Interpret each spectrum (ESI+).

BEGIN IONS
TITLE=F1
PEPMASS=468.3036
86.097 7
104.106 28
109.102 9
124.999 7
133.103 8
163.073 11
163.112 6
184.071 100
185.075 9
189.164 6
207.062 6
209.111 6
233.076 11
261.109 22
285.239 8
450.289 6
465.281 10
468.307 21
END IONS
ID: Ion formula probably C22H47NO7P+. A better scan would help confirm this. Confidence 0.83. RT = 5.9 min.
Peaks: 86.097 C5H12N+; 104.106 C5H14NO+; 109.102 C8H13+; 124.999 C2H6O4P+; 133.103 C10H13+; 163.112 C11H15O+; 184.071 C5H15NO4P+; 189.164 C14H21+; 233.076 C6H18O7P+; 261.109 C8H22O7P+; 468.307 precursor

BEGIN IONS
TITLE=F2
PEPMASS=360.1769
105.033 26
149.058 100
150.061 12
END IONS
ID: Ion formula probably C20H26NO5+. A better scan would help confirm this. Confidence 0.78. RT = 6.0 min.
Peaks: 105.033 C7H5O+; 149.058 C9H9O2+

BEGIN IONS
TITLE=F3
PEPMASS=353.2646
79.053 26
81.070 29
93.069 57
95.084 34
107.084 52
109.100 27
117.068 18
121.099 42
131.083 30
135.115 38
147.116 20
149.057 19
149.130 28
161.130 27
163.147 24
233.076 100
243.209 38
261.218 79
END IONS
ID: Ion formula probably C21H37O4+. A better scan would help confirm this. Much of the strong signal is not assigned to this ion. RT = 6.2 min

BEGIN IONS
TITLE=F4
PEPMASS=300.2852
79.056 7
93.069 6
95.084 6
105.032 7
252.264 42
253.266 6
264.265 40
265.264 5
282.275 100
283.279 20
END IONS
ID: Neutral losses: H2O to 282.275, 2 H2O to 264.265. Low-mass fragments fit 79.056 C6H7+. No confident formula. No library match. RT = 6.3 min

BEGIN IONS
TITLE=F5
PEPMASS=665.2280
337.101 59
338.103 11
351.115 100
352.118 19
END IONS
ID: Formula candidates: C28H41O18+ (score 0.37, explains 96%); C35H37O13+ (score 0.08, explains 100%). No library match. RT = 6.3 min

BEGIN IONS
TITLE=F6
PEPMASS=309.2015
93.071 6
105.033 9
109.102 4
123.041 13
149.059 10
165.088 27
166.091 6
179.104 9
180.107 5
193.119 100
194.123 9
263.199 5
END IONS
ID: Low-mass fragments fit 93.071 C7H9+. Formula candidates: C13H29N2O6+ (score 0.22, explains 77%). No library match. RT = 6.4 min

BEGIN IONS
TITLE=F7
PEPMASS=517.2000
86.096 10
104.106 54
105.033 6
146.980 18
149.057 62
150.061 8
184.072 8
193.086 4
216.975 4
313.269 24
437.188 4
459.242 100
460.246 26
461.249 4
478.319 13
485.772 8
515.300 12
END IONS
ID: Low-mass fragments fit 104.106 C5H14NO+, 86.096 C5H12N+. Commonly read as 104.106 (choline), though other structures fit. No confident formula. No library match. RT = 6.5 min

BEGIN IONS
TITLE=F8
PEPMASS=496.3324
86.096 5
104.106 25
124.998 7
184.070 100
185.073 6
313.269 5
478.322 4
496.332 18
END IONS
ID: Low-mass fragments fit 104.106 C5H14NO+, 86.096 C5H12N+. Commonly read as 104.106 (choline), though other structures fit. No confident formula. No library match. RT = 6.5 min

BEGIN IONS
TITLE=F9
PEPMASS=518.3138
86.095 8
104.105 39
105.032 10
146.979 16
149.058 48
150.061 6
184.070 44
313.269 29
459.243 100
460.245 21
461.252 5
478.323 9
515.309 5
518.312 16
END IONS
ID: Neutral losses: C3H9N to 459.243. Low-mass fragments fit 86.095 C5H12N+. No confident formula. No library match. RT = 6.5 min

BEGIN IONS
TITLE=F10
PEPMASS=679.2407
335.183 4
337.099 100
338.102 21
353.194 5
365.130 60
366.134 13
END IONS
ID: Formula candidates: C36H39O13+ (score 0.17, explains 87%); C29H43O18+ (score 0.14, explains 87%). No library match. RT = 6.6 min

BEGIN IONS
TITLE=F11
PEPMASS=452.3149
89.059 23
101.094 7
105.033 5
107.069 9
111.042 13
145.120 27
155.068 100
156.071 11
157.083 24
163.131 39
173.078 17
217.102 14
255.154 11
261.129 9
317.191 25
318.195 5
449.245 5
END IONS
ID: Low-mass fragments fit 107.069 C4H11O3+, 89.059 C4H9O2+. Commonly read as 89.059 (polyethylene glycol unit), though other structures fit. No confident formula. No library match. RT = 6.7 min

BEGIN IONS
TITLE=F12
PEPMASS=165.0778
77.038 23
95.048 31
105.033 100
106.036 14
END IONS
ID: Formula candidates: C7H9N4O+ (score 0.72, explains 71%). The first would be C7H8N4O as [M+H]+. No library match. RT = 6.8 min

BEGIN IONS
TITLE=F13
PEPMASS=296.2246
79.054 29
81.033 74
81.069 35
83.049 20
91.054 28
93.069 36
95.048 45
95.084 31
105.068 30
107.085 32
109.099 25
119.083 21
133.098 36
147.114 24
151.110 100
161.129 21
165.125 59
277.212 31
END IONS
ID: Ion formula probably C17H30NO3+. A better scan would help confirm this. Much of the strong signal is not assigned to this ion. RT = 6.8 min

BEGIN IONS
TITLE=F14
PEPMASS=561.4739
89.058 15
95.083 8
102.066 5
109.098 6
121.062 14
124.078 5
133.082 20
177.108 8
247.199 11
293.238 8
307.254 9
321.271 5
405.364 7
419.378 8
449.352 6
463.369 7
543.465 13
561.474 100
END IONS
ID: Neutral losses: H2O to 543.465. Low-mass fragments fit 89.058 C4H9O2+. Commonly read as 89.058 (polyethylene glycol unit), though other structures fit. No confident formula. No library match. RT = 6.9 min

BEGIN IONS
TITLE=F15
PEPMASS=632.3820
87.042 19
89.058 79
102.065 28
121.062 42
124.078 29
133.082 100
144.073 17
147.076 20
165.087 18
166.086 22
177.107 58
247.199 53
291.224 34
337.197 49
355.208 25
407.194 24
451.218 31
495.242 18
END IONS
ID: Low-mass fragments fit 89.058 C4H9O2+, 87.042 C4H7O2+. Commonly read as 89.058 (polyethylene glycol unit), though other structures fit. No confident formula. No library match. RT = 6.9 min

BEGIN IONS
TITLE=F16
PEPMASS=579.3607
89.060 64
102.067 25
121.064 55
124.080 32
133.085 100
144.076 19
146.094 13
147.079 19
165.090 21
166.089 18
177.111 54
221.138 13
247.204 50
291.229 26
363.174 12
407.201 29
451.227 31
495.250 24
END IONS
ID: Low-mass fragments fit 89.060 C4H9O2+. Commonly read as 89.060 (polyethylene glycol unit), though other structures fit. No confident formula. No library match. RT = 6.9 min

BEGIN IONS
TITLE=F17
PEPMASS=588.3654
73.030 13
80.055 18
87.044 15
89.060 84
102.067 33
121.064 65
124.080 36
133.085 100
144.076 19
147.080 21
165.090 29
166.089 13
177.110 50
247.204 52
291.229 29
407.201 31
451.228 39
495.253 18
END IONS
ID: Low-mass fragments fit 89.060 C4H9O2+, 87.044 C4H7O2+, 73.030 C3H5O2+. Commonly read as 89.060 (polyethylene glycol unit), though other structures fit. No confident formula. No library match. RT = 6.9 min

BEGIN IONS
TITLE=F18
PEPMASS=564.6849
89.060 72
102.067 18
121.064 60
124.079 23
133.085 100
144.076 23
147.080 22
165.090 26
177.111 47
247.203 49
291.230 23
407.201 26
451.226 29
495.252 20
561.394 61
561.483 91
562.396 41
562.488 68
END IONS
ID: Low-mass fragments fit 89.060 C4H9O2+. Commonly read as 89.060 (polyethylene glycol unit), though other structures fit. No confident formula. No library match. RT = 6.9 min

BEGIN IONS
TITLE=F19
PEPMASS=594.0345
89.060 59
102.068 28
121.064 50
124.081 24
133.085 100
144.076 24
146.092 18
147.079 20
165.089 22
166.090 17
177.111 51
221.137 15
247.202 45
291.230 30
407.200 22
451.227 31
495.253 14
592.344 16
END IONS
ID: Low-mass fragments fit 89.060 C4H9O2+. Commonly read as 89.060 (polyethylene glycol unit), though other structures fit. No confident formula. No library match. RT = 6.9 min

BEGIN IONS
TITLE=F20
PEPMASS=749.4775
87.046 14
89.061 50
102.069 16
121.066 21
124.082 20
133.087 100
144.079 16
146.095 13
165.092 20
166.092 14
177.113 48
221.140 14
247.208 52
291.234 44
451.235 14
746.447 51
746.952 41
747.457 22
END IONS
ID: Low-mass fragments fit 89.061 C4H9O2+, 87.046 C4H7O2+. Commonly read as 89.061 (polyethylene glycol unit), though other structures fit. No confident formula. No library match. RT = 6.9 min

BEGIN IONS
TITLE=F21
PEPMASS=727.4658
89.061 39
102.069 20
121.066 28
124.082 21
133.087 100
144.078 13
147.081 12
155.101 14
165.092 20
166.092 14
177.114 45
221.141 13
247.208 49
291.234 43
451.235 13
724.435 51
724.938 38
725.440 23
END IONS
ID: Low-mass fragments fit 89.061 C4H9O2+. Commonly read as 89.061 (polyethylene glycol unit), though other structures fit. No confident formula. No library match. RT = 6.9 min

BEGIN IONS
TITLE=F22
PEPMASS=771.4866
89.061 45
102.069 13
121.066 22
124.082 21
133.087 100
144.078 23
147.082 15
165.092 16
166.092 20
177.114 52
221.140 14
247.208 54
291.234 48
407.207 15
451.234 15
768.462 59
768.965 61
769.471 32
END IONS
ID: Low-mass fragments fit 89.061 C4H9O2+. Commonly read as 89.061 (polyethylene glycol unit), though other structures fit. No confident formula. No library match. RT = 6.9 min

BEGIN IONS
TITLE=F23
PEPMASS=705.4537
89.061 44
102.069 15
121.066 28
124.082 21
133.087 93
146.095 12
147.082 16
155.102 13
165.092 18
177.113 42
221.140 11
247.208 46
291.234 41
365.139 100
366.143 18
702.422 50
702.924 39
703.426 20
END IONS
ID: Low-mass fragments fit 89.061 C4H9O2+. Commonly read as 89.061 (polyethylene glycol unit), though other structures fit. No confident formula. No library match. RT = 6.9 min

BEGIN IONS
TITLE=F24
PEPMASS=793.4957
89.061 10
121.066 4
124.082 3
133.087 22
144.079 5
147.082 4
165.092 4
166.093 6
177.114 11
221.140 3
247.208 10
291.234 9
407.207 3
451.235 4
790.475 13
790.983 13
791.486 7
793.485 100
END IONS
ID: Low-mass fragments fit 89.061 C4H9O2+. Commonly read as 89.061 (polyethylene glycol unit), though other structures fit. No confident formula. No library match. RT = 7.0 min

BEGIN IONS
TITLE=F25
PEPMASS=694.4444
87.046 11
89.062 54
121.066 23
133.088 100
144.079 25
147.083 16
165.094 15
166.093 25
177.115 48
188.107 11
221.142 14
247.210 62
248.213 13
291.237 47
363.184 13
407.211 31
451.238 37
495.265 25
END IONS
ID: Low-mass fragments fit 87.046 C4H7O2+. No confident formula. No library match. RT = 7.0 min

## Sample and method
Species: Homo sapiens
Mass spectrometer: maXis
Preparation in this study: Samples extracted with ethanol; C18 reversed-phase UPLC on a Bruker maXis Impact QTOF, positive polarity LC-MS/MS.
Method: C18 RP-UPLC maXis Impact positive mode
Material: feces
Clinical group: healthy late preterm infant
Tags: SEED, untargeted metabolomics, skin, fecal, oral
